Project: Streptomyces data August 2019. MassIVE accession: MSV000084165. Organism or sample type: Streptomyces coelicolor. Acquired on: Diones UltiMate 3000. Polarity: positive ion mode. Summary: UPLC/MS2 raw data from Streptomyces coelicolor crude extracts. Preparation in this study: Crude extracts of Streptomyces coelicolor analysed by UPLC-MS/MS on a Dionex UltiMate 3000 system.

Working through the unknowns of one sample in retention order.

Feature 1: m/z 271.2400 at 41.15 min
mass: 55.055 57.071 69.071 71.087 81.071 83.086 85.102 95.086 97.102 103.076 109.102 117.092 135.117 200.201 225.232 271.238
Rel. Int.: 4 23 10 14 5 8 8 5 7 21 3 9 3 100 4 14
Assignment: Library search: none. Formula: undetermined. Small ions: 117.092 C6H13O2+, 103.076 C5H11O2+, 97.102 C7H13+, 95.086 C7H11+, 85.102 C6H13+, 83.086 C6H11+, 71.087 C5H11+, 69.071 C5H9+.

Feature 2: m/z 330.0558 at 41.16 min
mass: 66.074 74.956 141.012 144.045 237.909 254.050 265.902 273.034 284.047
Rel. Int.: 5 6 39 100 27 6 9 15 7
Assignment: [M+H]+ of C15H11N3O4S, probably Indolokine A3, O=C(O)CNC(=O)c1csc(C(=O)c2c[nH]c3ccccc23)n1. Likely class: Carboxylic acids and derivatives. Confidence 0.73.
Structure candidates for C15H11N3O4S [M+H]+, most likely first: Indolokine A3, O=C(O)CNC(=O)c1csc(C(=O)c2c[nH]c3ccccc23)n1 (0.73) | none of these (0.27)
Peak formulas, by exact mass: 141.012 C5H5N2OS+ | 144.045 C9H6NO+ from *C(=O)c1c[nH]c2ccccc12 | 273.034 C13H9N2O3S+ loss of C2H3NO

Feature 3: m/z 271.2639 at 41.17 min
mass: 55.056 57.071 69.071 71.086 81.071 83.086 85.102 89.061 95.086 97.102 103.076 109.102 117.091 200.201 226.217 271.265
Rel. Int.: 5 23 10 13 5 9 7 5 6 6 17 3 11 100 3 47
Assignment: C17H35O2+; most likely C17H34O2 as [M+H]+. No structure assigned.

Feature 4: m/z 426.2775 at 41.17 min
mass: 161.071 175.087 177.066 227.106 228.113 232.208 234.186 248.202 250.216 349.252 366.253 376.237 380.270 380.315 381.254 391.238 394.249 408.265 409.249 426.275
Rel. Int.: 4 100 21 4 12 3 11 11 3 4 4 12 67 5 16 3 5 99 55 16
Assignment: Best ion formula, uncertain: C25H36N3O3+. This scan alone may not settle the call.

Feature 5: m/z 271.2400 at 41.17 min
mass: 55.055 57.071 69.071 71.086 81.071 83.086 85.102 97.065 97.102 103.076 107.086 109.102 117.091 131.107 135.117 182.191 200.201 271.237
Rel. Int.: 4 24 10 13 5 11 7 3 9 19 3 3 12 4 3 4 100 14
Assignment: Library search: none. Formula: undetermined. Small ions: 117.091 C6H13O2+, 103.076 C5H11O2+, 97.102 C7H13+, 85.102 C6H13+, 83.086 C6H11+, 71.086 C5H11+, 69.071 C5H9+.

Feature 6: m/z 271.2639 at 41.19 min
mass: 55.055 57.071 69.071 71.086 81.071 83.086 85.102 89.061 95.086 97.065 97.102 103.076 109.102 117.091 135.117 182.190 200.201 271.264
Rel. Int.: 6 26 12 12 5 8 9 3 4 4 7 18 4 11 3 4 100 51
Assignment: C17H35O2+; most likely C17H34O2 as [M+H]+. No structure assigned.

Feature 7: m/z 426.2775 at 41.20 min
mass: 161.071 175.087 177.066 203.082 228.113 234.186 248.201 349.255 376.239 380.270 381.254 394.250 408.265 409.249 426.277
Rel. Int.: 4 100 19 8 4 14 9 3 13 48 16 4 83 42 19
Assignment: The ion is C25H36N3O3+.

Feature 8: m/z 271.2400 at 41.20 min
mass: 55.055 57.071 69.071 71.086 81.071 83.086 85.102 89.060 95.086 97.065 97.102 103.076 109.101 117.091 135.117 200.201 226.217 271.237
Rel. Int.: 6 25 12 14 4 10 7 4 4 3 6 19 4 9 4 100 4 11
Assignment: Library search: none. Formula: undetermined. Small ions: 117.091 C6H13O2+, 103.076 C5H11O2+, 97.102 C7H13+, 85.102 C6H13+, 83.086 C6H11+, 71.086 C5H11+, 69.071 C5H9+.

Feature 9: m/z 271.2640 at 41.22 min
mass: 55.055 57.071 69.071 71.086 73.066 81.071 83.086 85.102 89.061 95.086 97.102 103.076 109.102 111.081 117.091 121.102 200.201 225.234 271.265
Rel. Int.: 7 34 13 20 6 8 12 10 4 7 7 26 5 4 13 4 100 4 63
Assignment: C17H35O2+; most likely C17H34O2 as [M+H]+. No structure assigned. Confidence 0.99.
Peak formulas, by exact mass: 55.055 C4H7+ | 57.071 C4H9+ | 69.071 C5H9+ | 71.086 C5H11+ | 73.066 C4H9O+ | 81.071 C6H9+ | 83.086 C6H11+ | 85.102 C6H13+ | 95.086 C7H11+ | 97.102 C7H13+ | 103.076 C5H11O2+ | 109.102 C8H13+ | 117.091 C6H13O2+ | 121.102 C9H13+ | 271.265 C17H35O2+ (precursor)

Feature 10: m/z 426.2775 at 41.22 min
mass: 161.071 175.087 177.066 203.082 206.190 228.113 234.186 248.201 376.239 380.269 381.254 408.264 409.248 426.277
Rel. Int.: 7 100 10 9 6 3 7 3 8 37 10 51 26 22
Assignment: Best ion formula, uncertain: C25H36N3O3+. This scan alone may not settle the call.

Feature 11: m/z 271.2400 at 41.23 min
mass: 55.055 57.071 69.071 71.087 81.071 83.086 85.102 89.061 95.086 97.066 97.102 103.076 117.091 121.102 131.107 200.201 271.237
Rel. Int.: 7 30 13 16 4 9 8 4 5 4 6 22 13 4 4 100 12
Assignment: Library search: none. Formula: undetermined. Small ions: 117.091 C6H13O2+, 103.076 C5H11O2+, 97.102 C7H13+, 95.086 C7H11+, 85.102 C6H13+, 83.086 C6H11+, 71.087 C5H11+, 69.071 C5H9+.

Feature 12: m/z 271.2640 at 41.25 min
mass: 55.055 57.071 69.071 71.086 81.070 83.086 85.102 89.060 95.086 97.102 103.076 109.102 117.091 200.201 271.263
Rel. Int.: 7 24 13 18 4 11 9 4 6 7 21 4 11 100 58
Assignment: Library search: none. Formula: undetermined. Small ions: 117.091 C6H13O2+, 103.076 C5H11O2+, 97.102 C7H13+, 85.102 C6H13+, 83.086 C6H11+, 71.086 C5H11+, 69.071 C5H9+, 55.055 C4H7+.

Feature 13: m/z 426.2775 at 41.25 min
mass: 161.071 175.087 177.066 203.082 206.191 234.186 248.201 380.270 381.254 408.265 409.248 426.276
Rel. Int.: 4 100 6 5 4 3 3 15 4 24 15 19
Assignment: Best ion formula, uncertain: C25H36N3O3+. This scan alone may not settle the call.

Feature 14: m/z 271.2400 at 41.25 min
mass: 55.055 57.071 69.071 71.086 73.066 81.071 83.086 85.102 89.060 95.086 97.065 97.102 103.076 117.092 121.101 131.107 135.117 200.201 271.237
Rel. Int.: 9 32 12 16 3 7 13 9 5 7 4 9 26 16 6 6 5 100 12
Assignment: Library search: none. Formula: undetermined. Small ions: 121.101 C9H13+, 117.092 C6H13O2+, 103.076 C5H11O2+, 97.102 C7H13+, 95.086 C7H11+, 85.102 C6H13+, 83.086 C6H11+, 81.071 C6H9+, 71.086 C5H11+, 69.071 C5H9+.

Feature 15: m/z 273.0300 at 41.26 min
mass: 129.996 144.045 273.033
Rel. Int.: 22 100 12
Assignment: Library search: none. Candidate ion formulas, none certain: C8H9N4O5S+ (78% of fragment height). Top candidate: [M+H]+ of C8H8N4O5S.
